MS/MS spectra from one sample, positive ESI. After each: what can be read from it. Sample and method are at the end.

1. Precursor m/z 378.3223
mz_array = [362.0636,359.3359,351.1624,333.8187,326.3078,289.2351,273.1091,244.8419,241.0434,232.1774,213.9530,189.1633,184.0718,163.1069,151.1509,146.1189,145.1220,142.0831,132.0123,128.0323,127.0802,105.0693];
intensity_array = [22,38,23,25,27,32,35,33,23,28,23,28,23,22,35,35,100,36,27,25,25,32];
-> Tentative composition C20H44NO5+. Much of the strong signal is not assigned to this ion. RT 377 s.

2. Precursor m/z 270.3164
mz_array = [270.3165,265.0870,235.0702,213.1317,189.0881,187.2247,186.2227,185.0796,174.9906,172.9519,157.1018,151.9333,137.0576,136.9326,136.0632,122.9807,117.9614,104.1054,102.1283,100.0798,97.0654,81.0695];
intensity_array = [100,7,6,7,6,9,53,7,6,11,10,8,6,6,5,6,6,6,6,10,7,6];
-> Composition C18H40N+; not identified further. RT 372 s.

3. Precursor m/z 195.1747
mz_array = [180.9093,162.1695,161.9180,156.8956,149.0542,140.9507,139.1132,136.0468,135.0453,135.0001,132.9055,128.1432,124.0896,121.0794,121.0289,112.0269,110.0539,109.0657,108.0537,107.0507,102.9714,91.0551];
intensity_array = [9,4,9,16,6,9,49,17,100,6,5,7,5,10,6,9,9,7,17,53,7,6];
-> Composition C13H23O+; not identified further. A better scan would help confirm this. Much of the strong signal is not assigned to this ion. RT 371 s.

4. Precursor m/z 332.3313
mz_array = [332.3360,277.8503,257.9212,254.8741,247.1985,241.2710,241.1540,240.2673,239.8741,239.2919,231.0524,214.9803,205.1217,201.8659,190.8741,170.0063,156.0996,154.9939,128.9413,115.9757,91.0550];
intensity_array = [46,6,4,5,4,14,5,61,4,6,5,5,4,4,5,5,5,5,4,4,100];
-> Benzyl-dimethyl-tetradecylammonium, CCCCCCCCCCCCCC[N+](C)(C)Cc1ccccc1 or a close isomer (C23H42N, [M]+). A better scan would help confirm this. (p = 0.90). RT 371 s.
Assigned peaks: 91.0550 C7H7+; 332.3360 C23H42N+ precursor
Chance of each structure: Benzyl-dimethyl-tetradecylammonium, CCCCCCCCCCCCCC[N+](C)(C)Cc1ccccc1 as [M]+ (0.30); Piptamine(antibiotic), CCCCCCCCCCCCCCCN(C)Cc1ccccc1 as [M+H]+ (0.04); N-benzylhexadecan-1-amine, CCCCCCCCCCCCCCCCNCc1ccccc1 as [M+H]+ (0.03); other (0.63)

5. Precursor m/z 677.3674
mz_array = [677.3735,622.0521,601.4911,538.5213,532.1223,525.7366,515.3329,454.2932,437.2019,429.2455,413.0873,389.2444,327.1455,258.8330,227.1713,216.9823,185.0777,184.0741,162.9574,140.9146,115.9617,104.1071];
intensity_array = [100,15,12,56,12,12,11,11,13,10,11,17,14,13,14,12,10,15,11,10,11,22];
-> Tentative composition C36H49N6O7+. The call may need more than this one scan. RT 367 s.

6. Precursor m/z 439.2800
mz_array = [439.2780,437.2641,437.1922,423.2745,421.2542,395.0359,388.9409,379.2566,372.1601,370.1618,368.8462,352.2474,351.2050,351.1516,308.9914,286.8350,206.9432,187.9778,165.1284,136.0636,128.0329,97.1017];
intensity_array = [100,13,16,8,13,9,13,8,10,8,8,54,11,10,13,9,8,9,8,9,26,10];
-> Tentative composition C21H40N2NaO6+. A better scan would help confirm this. RT 364 s.

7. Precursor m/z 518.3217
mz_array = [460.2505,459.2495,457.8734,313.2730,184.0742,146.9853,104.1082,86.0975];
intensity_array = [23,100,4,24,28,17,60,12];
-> Probably LPC 16:0, C24H50NO7P, as [M+Na]+. (p = 0.87). RT 371 s.
Assigned peaks: 86.0975 C5H12N+; 104.1082 C5H14NO+; 146.9853 C4H4O4P+; 313.2730 C19H37O3+; 459.2495 C21H41NaO7P+ (C3H9N lost)

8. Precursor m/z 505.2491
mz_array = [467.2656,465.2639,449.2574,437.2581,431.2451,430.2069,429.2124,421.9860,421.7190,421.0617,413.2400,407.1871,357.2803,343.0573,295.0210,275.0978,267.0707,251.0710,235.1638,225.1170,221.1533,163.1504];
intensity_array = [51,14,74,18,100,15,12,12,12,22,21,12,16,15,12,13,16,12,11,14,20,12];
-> Tentative composition C25H37N4O5S+. A better scan would help confirm this. RT 360 s.

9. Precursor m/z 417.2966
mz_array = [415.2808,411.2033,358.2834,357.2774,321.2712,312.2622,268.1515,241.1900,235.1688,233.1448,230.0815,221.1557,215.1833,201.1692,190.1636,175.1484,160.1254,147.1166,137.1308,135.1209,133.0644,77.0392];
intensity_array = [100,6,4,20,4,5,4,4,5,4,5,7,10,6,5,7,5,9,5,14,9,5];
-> Tentative composition C21H41N2O6+. A better scan would help confirm this. RT 360 s.

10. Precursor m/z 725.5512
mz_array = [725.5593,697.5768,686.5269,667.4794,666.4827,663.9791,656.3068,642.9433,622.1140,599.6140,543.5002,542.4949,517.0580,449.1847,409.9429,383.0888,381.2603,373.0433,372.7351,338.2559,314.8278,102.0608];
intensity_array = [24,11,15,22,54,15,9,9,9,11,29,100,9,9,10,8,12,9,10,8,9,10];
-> Losses from the precursor: C3H9N to 666.4827. No confident formula. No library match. RT 366 s.

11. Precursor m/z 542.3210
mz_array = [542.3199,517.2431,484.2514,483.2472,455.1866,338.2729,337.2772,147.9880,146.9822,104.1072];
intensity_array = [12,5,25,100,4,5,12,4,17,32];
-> Likely formula C26H50NO7P ([M+Na]+, ion C26H50NNaO7P+). Class: Glycerophospholipids. (p = 0.92). RT 361 s.
Assigned peaks: 104.1072 C5H14NO+; 146.9822 C2H5NaO4P+; 483.2472 C23H41NaO7P+ (C3H9N lost); 542.3199 C26H50NNaO7P+ precursor

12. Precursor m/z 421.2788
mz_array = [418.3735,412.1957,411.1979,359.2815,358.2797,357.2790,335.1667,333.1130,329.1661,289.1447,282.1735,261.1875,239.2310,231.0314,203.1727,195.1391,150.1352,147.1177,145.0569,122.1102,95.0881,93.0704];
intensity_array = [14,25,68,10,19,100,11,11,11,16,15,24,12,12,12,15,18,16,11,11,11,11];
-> By mass alone: 147.1177 C11H15+, 93.0704 C7H9+. No confident formula. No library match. RT 358 s.

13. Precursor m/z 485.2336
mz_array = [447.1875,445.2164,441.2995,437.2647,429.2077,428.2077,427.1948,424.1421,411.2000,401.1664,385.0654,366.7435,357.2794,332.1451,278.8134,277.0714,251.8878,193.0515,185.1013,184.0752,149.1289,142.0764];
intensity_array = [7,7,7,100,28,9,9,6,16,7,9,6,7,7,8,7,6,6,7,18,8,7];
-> Tentative composition C26H35FNaO6+. A better scan would help confirm this. Much of the strong signal is not assigned to this ion. RT 360 s.

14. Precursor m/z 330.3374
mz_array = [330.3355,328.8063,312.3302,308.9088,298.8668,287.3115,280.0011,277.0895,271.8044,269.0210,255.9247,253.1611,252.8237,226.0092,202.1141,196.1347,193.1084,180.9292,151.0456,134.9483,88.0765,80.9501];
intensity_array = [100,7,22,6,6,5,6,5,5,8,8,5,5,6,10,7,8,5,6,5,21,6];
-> Composition C20H44NO2+; not identified further. RT 346 s.

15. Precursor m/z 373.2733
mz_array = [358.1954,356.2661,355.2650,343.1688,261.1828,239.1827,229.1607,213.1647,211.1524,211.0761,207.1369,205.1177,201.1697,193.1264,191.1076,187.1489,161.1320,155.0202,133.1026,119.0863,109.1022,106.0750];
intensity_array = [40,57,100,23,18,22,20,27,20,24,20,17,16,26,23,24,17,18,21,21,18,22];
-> Composition C24H37O3+; not identified further. Much of the strong signal is not assigned to this ion. RT 339 s.

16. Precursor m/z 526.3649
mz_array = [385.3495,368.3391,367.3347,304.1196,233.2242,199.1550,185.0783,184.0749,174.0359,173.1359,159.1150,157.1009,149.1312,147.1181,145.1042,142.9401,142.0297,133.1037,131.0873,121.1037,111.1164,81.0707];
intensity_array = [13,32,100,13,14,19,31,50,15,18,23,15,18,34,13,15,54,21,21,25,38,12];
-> By mass alone: 147.1181 C11H15+, 111.1164 C8H15+, 81.0707 C6H9+. No confident formula. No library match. RT 375 s.

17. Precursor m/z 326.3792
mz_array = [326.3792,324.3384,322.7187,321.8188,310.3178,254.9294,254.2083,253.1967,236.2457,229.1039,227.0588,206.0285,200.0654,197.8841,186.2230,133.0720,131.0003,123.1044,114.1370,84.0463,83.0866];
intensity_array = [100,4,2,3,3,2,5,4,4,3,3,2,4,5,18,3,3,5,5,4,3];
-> Tentative composition C22H48N+. RT 379 s.

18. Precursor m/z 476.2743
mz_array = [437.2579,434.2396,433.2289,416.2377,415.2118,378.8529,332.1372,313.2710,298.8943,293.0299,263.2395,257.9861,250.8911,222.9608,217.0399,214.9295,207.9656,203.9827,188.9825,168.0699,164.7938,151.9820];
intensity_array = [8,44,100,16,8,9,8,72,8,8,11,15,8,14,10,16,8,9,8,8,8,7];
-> Tentative composition C21H44NNaO7P+. RT 370 s.

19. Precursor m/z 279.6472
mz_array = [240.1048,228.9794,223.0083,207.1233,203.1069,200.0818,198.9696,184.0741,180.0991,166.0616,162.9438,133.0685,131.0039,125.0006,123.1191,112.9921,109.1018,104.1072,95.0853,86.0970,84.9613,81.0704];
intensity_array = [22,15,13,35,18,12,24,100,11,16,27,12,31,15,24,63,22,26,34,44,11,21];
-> No confident formula. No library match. RT 362 s.

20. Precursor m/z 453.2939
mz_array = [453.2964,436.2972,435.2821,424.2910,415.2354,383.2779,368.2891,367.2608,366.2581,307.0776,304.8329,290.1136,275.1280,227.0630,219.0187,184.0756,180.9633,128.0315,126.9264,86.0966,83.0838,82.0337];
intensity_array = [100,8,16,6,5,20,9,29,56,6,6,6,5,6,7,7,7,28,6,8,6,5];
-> Likely formula C22H42N2O6 ([M+Na]+, ion C22H42N2NaO6+). Class: Carboxylic acids and derivatives. A better scan would help confirm this. (p = 0.93). RT 378 s.
Assigned peaks: 86.0966 C5H12N+; 128.0315 C3H7NNaO3+; 184.0756 C12H10NO+; 367.2608 C20H35N2O4+ (C2H7NaO2 lost); 383.2779 C20H40NaO5+ (C2H2N2O lost); 435.2821 C22H40N2NaO5+ (H2O lost); 453.2964 C22H42N2NaO6+ precursor
Chance of each structure for C22H42N2O6 [M+Na]+: N-3-hydroxy-13-methyl-hexadecanoyl glycyl-serine, CC(C)CCCCCCCCCCCC(O)CC(=O)NCC(=O)NC(CO)C(=O)O (0.30); CCCCCCCCCCCCCCC(O)CC(=O)NCC(=O)NC(CO)C(=O)O (in silico) (0.04); other (0.66)

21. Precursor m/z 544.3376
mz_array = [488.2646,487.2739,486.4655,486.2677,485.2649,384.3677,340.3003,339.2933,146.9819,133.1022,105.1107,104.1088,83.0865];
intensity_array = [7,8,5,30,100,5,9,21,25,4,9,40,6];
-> Likely formula C26H52NO7P ([M+Na]+, ion C26H52NNaO7P+). (p = 0.94). RT 380 s.
Assigned peaks: 83.0865 C6H11+; 133.1022 C10H13+; 146.9819 C2H5NaO4P+; 339.2933 C24H37N+•; 485.2649 C23H43NaO7P+ (C3H9N lost)

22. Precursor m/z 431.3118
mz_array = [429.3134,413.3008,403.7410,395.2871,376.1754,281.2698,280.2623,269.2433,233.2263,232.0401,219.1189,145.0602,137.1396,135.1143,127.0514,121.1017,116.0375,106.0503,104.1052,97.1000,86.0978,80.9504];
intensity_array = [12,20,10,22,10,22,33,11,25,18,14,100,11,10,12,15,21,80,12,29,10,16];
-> Tentative composition C22H43N2O6+. A better scan would help confirm this. RT 375 s.

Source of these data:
Sample origin: Bacteroides dorei
Instrument: maXis
Study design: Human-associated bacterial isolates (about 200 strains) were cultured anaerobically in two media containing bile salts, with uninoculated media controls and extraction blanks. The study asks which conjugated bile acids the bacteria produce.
Time: 72 h anaerobic incubation
Method: polar C18 reverse phase, positive ESI, maXis Q-ToF
Medium: fecal culture medium with bile salts
Extract: methanol
Material: bacterial culture
Strain: Bacteroides dorei CL02T00C15
Study: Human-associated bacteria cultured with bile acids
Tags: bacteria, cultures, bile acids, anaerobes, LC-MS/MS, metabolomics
